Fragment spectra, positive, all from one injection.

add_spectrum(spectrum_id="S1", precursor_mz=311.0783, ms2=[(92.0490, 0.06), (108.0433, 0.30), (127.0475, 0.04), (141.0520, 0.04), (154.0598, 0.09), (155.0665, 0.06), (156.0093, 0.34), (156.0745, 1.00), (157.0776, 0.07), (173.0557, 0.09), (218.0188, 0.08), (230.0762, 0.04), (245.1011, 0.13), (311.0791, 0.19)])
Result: [M+H]+ of C12H14N4O4S, probably Sulfadimethoxine, COc1cc(NS(=O)(=O)c2ccc(N)cc2)nc(OC)n1. Much of the strong signal is not assigned to this ion. Retention 3.8 min.

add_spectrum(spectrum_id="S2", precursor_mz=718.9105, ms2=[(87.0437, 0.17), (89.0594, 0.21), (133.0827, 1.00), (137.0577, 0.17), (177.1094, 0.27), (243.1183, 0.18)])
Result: Low-mass fragments fit 89.0594 C4H9O2+, 87.0437 C4H7O2+. Retention 4.0 min.

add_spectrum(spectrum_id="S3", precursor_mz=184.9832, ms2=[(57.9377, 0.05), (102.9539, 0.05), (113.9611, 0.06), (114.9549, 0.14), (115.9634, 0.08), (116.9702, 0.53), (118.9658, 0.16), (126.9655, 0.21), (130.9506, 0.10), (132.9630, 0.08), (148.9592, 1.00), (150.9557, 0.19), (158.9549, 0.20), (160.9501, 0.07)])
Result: Reads as inorganic or metal-containing ion. Retention 12.2 min.

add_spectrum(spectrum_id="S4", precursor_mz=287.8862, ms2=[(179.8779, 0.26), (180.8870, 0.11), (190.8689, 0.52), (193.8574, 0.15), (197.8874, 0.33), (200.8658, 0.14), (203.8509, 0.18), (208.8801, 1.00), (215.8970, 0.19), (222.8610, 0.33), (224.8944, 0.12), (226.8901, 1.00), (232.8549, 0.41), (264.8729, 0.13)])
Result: Reads as inorganic or metal-containing ion. Retention 12.3 min.

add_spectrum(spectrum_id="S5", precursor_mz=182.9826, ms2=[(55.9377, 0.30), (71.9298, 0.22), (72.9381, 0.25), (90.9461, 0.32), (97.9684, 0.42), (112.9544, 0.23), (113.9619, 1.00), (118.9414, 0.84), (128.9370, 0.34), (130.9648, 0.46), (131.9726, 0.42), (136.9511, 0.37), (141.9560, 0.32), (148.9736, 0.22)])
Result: Reads as inorganic or metal-containing ion. Retention 12.4 min.

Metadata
Organism: Homo sapiens
Instrument: impact
Treatment: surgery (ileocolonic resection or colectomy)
Clinical group: Crohn's disease
Material: feces
Data set: SEED Grants - IBD Fecal
